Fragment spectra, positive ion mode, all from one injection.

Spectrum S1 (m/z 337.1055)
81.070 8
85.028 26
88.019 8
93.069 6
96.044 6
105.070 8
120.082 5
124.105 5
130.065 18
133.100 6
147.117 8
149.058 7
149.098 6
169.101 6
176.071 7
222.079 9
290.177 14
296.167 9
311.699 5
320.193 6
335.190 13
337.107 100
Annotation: Low-mass fragments fit 169.101 C13H13+, 147.117 C11H15+, 130.065 C9H8N+, 120.082 C8H10N+, 105.070 C8H9+, 93.069 C7H9+, 81.070 C6H9+. Possible markers: 130.065 (indole methylene), 120.082 (phenylalanine immonium). Retention time: 198 s.

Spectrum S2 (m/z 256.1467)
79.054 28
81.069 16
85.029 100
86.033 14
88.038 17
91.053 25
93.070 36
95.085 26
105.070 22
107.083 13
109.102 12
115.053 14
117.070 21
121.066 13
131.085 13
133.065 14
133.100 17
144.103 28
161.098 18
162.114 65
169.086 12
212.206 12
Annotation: Low-mass fragments fit 121.066 C8H9O+, 109.102 C8H13+, 105.070 C8H9+, 93.070 C7H9+. Retention time: 193 s.

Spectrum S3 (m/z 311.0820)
85.028 12 C4H5O2+
92.050 12 C6H6N+
108.044 39 C6H6NO+
127.051 3 C5H7N2O2+
141.054 3
154.062 7 C6H8N3O2+
156.013 30 C6H6NO2S+
156.077 58 C6H10N3O2+
157.014 2
157.078 3
173.058 5
218.025 6
230.082 3
245.104 10 C12H13N4O2+ loss of H2O2S
309.170 5
309.225 3
311.082 100 C12H15N4O4S+ precursor
Annotation: Likely Sulfadimethoxine, COc1cc(NS(=O)(=O)c2ccc(N)cc2)nc(OC)n1 (C12H14N4O4S, [M+H]+). Likely class: Benzene and substituted derivatives. Retention time: 192 s.
Possible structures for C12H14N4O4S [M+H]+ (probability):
Sulfadimethoxine, COc1cc(NS(=O)(=O)c2ccc(N)cc2)nc(OC)n1 0.77
sulphamoprine, COc1cc(OC)nc(NS(=O)(=O)c2ccc(N)cc2)n1 0.09
Sulfadoxine, COc1ncnc(NS(=O)(=O)c2ccc(N)cc2)c1OC 0.05
not listed 0.09

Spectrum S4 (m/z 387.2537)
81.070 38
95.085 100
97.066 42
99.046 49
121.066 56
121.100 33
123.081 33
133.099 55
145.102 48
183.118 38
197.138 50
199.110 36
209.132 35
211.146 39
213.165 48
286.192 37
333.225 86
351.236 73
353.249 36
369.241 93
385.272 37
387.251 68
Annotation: Low-mass fragments fit 145.102 C11H13+, 123.081 C8H11O+, 95.085 C7H11+, 81.070 C6H9+. Retention time: 198 s.

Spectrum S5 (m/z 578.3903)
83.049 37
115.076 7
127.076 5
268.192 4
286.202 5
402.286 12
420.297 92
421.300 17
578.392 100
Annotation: Low-mass fragments fit 127.076 C7H11O2+, 115.076 C6H11O2+. Retention time: 192 s.

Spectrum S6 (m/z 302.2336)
77.005 6
83.048 6
85.028 86 C4H5O2+
86.036 10
87.098 7
107.050 9 C7H7O+
109.068 7
121.066 7
132.034 10
135.047 8
141.135 7
142.088 9
144.097 7
146.077 7
181.066 8
209.118 7
243.163 30
247.173 13
256.185 7
258.192 6
274.140 12
302.234 100 C16H32NO4+ precursor
Annotation: Best ion formula, uncertain: C16H32NO4+. Likely class: Fatty Acyls. Retention time: 197 s.

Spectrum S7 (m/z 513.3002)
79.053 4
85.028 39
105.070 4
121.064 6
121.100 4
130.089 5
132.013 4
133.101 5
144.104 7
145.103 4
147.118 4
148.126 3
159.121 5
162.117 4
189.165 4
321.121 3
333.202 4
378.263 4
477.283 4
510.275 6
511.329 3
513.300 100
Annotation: Low-mass fragments fit 133.101 C10H13+, 105.070 C8H9+. Retention time: 203 s.

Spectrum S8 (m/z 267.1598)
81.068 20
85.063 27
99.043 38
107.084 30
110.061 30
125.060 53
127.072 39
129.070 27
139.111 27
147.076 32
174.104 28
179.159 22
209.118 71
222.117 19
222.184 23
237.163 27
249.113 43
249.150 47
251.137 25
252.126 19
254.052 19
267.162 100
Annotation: Mass differences fit H2O to 249.150. Retention time: 184 s.

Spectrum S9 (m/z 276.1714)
94.065 11 C6H8N+
95.060 30 C5H7N2+
96.064 5
138.127 9 C9H16N+
150.126 8
230.169 5
232.183 100 C14H22N3+ loss of CO2
233.184 26
Annotation: Ion C15H22N3O2+, likely [M+H]+ of C15H21N3O2; structure open. This scan alone may not settle the call. Retention time: 181 s.

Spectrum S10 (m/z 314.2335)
85.028 100 C4H5O2+
93.070 4 C7H9+
105.033 28 C7H5O+
144.099 4
149.060 83 C9H9O2+
153.126 10
157.057 4
171.136 7
184.095 4
197.071 5
211.089 6
212.096 6
227.118 6
228.125 4
255.116 9
255.162 24
269.126 8
287.140 5
297.127 11
312.221 10
314.232 75 C17H32NO4+ precursor
Annotation: Composition C17H32NO4+; not identified further. This scan alone may not settle the call. Retention time: 203 s.

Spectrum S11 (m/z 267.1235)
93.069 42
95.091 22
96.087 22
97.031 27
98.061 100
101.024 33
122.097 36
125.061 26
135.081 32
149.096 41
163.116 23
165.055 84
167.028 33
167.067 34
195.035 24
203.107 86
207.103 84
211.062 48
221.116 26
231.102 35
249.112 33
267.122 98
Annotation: Ion C14H19O5+, likely [M+H]+ of C14H18O5; structure open. Retention time: 185 s.

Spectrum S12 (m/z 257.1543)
79.054 12 C6H7+
81.069 25
83.084 12
85.028 100 C4H5O2+
86.989 7
88.039 23
91.054 11 C7H7+
93.070 15 C7H9+
95.085 27 C7H11+
97.102 10 C7H13+
105.070 18 C8H9+
107.050 11 C7H7O+
109.101 14 C8H13+
119.049 7 C8H7O+
119.086 12 C9H11+
133.066 8 C9H9O+
144.102 10
148.093 11
155.100 17
162.113 85
163.118 9
169.114 9
Annotation: Best ion formula, uncertain: C17H21O2+. This scan alone may not settle the call. Retention time: 202 s.

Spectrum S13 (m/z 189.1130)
79.053 7
83.086 38 C6H11+
91.054 5 C7H7+ loss of C2H10O4
97.101 58 C7H13+ loss of C2H4O4
107.088 16
119.084 4
125.096 100 C8H13O+ loss of CH2O2 + H2O
135.079 7
143.107 19 C8H15O2+ loss of CH2O2
153.094 8
171.103 41
189.113 84 C9H17O4+ precursor
Annotation: Composition C9H17O4+; not identified further. This scan alone may not settle the call. Retention time: 180 s.

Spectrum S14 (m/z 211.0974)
105.034 43 C7H5O+
106.039 4
139.130 6
149.060 100 C9H9O2+ loss of C2H6O2
150.062 12
153.095 5
Annotation: Ion C11H15O4+, likely [M+H]+ of C11H14O4; structure open. This scan alone may not settle the call. Retention time: 198 s.
Possible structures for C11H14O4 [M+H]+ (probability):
2-(2-Hydroxyethoxy)ethyl benzoate, O=C(OCCOCCO)c1ccccc1 0.31
2-(methoxymethoxy)ethyl benzoate, COCOCCOC(=O)c1ccccc1 0.14
not listed 0.55

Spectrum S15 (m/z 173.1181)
85.029 13 C4H5O2+ loss of C5H12O
93.068 12
95.084 29
99.051 5
99.079 9
101.064 5
109.103 13
110.033 5
113.060 11 C6H9O2+ loss of C3H8O
114.065 5
119.085 18 C9H11+ loss of 3 H2O
137.097 14 C9H13O+ loss of 2 H2O
150.017 5
155.107 100 C9H15O2+ loss of H2O
156.110 13
Annotation: Ion C9H17O3+, likely [M+H]+ of C9H16O3; structure open. This scan alone may not settle the call. Retention time: 202 s.

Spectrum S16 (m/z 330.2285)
81.069 3 C6H9+
85.028 3 C4H5O2+
105.035 2 C7H5O+
109.102 25 C8H13+
120.081 9 C8H10N+
121.066 2
127.113 19 C8H15O+
128.116 3
144.106 2
145.051 3
149.060 31 C9H9O2+
166.085 5
212.090 2
226.077 2
241.098 4
255.115 2
271.157 5
272.157 2
283.106 7
284.127 2
301.118 7
330.228 100 C17H32NO5+ precursor
Annotation: Ion C17H32NO5+, likely [M+H]+ of C17H31NO5; structure open. This scan alone may not settle the call. Retention time: 184 s.

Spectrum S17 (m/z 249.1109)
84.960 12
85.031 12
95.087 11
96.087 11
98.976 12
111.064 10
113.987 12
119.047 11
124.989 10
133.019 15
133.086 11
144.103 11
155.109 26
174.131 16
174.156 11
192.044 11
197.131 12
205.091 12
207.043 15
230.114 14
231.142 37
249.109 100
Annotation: Low-mass fragments fit 144.103 C7H14NO2+. Retention time: 197 s.

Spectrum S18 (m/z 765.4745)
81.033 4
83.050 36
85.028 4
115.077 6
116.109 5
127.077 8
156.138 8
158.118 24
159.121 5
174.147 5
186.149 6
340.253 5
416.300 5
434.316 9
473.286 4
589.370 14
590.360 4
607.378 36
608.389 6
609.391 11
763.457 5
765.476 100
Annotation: Low-mass fragments fit 158.118 C8H16NO2+, 83.050 C5H7O+. Retention time: 183 s.

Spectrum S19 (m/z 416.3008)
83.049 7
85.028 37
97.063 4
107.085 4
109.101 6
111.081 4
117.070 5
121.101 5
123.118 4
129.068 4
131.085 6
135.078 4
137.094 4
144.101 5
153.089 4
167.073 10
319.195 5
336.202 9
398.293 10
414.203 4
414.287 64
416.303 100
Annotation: Best ion formula, uncertain: C22H42NO6+. This scan alone may not settle the call. Retention time: 182 s.

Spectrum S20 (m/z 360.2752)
85.028 48 C4H5O2+
105.035 15
117.068 3
122.065 4
127.075 4 C7H11O2+
143.081 3
144.101 8
145.102 5 C11H13+
147.091 3
156.075 3
163.075 32 C10H11O2+
163.107 4
181.086 4 C10H13O3+
204.137 4
207.108 3
209.161 3
283.194 23
284.195 7
327.115 4
339.239 3
358.229 6
360.276 100 C19H38NO5+ precursor
Annotation: Best ion formula, uncertain: C19H38NO5+. Likely class: Fatty Acyls. Retention time: 196 s.

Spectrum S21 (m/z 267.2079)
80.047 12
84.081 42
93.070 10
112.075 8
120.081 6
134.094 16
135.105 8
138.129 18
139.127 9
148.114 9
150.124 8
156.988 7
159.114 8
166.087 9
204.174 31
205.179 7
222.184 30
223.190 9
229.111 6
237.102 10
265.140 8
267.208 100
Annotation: Ion C15H27N2O2+, likely [M+H]+ of C15H26N2O2; structure open. Retention time: 199 s.

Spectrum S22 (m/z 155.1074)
81.037 6
81.071 9 C6H9+ loss of C3H6O2
85.028 38 C4H5O2+ loss of C5H10
91.053 6
93.070 18 C7H9+ loss of C2H6O2
95.042 5
95.086 100 C7H11+ loss of C2H4O2
96.088 13
99.044 16 C5H7O2+ loss of C4H8
99.081 23 C6H11O+ loss of C3H4O
101.059 8
109.071 5
109.080 7
109.100 46
113.063 20
119.084 14
125.024 5
125.100 5
127.110 10
137.096 36 C9H13O+ loss of H2O
147.060 5
155.107 93 C9H15O2+ precursor
Annotation: Ion C9H15O2+, likely [M+H]+ of C9H14O2; structure open. This scan alone may not settle the call. Retention time: 202 s.

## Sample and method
Species: Homo sapiens
Acquired on: maXis
Preparation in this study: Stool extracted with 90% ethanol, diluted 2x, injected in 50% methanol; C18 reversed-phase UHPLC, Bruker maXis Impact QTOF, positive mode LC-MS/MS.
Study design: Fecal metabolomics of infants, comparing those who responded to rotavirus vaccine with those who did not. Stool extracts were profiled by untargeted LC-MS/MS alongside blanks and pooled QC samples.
Extract: 90% ethanol
Clinical group: rotavirus vaccine non-responder
Material: stool
Treatment: antibiotic use: <1 month
Cesarean delivery: No
Project: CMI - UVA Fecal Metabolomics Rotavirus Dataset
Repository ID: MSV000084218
